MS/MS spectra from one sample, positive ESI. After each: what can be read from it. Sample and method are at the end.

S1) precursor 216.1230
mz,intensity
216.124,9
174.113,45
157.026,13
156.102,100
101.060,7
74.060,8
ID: Ion C10H18NO4+, likely [M+H]+ of C10H17NO4; structure open. Elutes at 1.0 min.
Peaks:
- 216.124 C10H18NO4+ precursor
- 174.113 C8H16NO3+ (C2H2O lost)
- 156.102 C8H14NO2+ (C2H4O2 lost)
- 101.060 C5H9O2+
- 74.060 C3H8NO+

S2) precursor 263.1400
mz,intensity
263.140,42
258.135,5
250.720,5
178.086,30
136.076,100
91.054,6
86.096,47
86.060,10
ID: Ion C14H19N2O3+, likely [M+H]+ of C14H18N2O3; structure open. Elutes at 1.0 min.
Peaks:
- 263.140 C14H19N2O3+ precursor
- 178.086 C10H12NO2+ (C4H7NO lost)
- 136.076 C8H10NO+
- 91.054 C7H7+
- 86.096 C5H12N+
- 86.060 C4H8NO+

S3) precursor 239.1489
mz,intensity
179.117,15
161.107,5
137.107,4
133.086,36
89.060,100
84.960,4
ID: Tentatively pentaethylene glycol, OCCOCCOCCOCCOCCO (C10H22O6, [M+H]+). Elutes at 0.8 min.
Peaks:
- 133.086 C6H13O3+
- 89.060 C4H9O2+
Possible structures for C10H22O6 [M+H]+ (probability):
- pentaethylene glycol, OCCOCCOCCOCCOCCO 0.69
- none of these 0.31

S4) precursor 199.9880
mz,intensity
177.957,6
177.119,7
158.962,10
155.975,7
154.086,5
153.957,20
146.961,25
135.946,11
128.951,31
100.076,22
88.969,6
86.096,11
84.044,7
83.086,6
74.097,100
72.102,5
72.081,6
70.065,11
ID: Likely inorganic or metal-containing ion. Elutes at 0.7 min.

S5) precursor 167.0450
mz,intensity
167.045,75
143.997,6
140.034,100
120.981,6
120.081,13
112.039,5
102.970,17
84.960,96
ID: Ion C7H7N2O3+, likely [M+H]+ of C7H6N2O3; structure open. Elutes at 0.7 min.

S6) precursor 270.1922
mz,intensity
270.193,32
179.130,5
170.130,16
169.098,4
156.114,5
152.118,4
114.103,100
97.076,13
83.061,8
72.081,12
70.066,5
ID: Tentative composition C12H24N5O2+. Likely class: Carboxylic acids and derivatives. Elutes at 0.6 min.
Peaks:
- 270.193 C12H24N5O2+ precursor
- 179.130 C9H15N4+ (C3H9NO2 lost)
- 152.118 C8H14N3+
- 114.103 C5H12N3+
- 97.076 C5H9N2+
- 83.061 C4H7N2+
- 72.081 C4H10N+
- 70.066 C4H8N+

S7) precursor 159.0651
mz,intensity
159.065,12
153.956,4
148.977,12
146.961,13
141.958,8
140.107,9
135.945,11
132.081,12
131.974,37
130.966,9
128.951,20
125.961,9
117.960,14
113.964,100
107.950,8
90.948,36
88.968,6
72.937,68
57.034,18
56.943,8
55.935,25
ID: Tentative composition C7H11O4+. The call may need more than this one scan. Much of the strong signal is not assigned to this ion. Elutes at 1.0 min.

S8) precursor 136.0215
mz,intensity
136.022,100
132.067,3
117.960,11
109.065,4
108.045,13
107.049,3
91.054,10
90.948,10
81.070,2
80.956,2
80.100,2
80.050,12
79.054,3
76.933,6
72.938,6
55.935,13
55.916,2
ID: Likely inorganic or metal-containing ion. This scan alone may not settle the call. Elutes at 0.8 min.

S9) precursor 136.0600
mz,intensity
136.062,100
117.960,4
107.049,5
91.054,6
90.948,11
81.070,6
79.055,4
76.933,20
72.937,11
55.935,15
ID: Tentative composition C4H10NO4+. Possibly formed in the source. Elutes at 0.9 min.

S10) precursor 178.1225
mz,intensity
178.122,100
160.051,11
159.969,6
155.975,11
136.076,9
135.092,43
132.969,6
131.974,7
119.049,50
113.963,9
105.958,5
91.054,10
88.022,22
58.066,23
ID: Ion C11H16NO+, likely [M+H]+ of C11H15NO; structure open. Elutes at 1.0 min.

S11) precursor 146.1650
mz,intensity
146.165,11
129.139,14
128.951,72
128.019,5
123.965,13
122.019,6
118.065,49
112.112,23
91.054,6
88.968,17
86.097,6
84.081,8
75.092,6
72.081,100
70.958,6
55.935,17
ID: Likely spermidine, NCCCCNCCCN (C7H19N3, [M+H]+). Much of the strong signal is not assigned to this ion. Elutes at 0.9 min.

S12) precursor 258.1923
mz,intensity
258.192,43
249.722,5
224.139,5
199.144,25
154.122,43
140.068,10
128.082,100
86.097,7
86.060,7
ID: Ion C11H24N5O2+, likely [M+H]+ of C11H23N5O2; structure open. Likely class: Carboxylic acids and derivatives. Elutes at 0.7 min.
Peaks:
- 258.192 C11H24N5O2+ precursor
- 199.144 C10H19N2O2+ (CH5N3 lost)
- 154.122 C9H16NO+
- 128.082 C5H10N3O+
- 86.097 C5H12N+
- 86.060 C4H8NO+
Possible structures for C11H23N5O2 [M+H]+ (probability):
- CC(C)CC(NC(=O)CCCN=C(N)N)C(N)=O (in silico) 0.12
- CCC(C)C(NC(=O)CCCN=C(N)N)C(N)=O (in silico) 0.05
- none of these 0.83

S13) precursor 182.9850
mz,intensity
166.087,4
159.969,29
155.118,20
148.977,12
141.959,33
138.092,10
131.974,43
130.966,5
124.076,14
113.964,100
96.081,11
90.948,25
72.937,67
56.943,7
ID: Likely inorganic or metal-containing ion. Elutes at 1.1 min.

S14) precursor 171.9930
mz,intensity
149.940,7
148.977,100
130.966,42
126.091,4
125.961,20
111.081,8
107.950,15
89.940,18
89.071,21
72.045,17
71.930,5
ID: Likely inorganic or metal-containing ion. Elutes at 0.7 min.

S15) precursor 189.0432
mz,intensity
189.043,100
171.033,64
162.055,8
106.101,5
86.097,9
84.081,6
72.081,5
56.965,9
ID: Neutral losses: H2O to 171.033. Fragments with one fitting formula: 84.081 C5H10N+, 72.081 C4H10N+. Formula: undetermined. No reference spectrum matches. Elutes at 0.7 min.

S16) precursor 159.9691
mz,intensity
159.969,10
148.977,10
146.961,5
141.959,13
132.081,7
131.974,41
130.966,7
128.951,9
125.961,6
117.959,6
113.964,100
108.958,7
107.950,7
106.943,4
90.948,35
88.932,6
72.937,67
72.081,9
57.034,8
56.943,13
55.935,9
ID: Likely inorganic or metal-containing ion. Elutes at 0.9 min.

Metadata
Source: Rattus norvegicus
MS platform: Q Exactive
Preparation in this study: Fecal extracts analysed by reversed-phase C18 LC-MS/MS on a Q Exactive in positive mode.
Sample metadata: material: feces; setting: chronic disruption of rhythms; treatment: control diet
Project: ONR Primary - Rat - fecal
Tags: ONR, Stool, metabolomics, sleep, GNPS
MassIVE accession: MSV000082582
